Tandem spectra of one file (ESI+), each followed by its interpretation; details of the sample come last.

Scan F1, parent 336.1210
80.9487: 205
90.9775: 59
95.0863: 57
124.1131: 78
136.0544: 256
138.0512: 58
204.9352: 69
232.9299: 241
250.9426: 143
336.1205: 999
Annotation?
Tentative composition C18H19NNaO4+. Another ion of the same compound would help confirm this. Eluted at 282 s.

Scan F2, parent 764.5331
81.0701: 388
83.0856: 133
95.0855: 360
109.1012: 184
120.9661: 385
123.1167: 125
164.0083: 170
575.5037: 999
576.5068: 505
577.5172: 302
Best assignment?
Fragments with one fitting formula: 123.1167 C9H15+, 109.1012 C8H13+, 95.0855 C7H11+, 83.0856 C6H11+, 81.0701 C6H9+. Eluted at 314 s.

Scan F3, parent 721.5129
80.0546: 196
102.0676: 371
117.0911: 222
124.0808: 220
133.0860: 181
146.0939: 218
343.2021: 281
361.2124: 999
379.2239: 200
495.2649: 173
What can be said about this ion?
Fragments with one fitting formula: 133.0860 C6H13O3+, 117.0911 C6H13O2+. Commonly read as 133.0860 (polyethylene glycol unit), though other structures fit. Eluted at 354 s.

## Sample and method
Species: Zea mays
Instrument: Q-Exactive
Preparation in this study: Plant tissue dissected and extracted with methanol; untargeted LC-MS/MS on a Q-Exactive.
Material: corn plant tissue
Treatment: untreated control
Extract: methanol
Data set: Corn-Bacillus Interaction V
Accession: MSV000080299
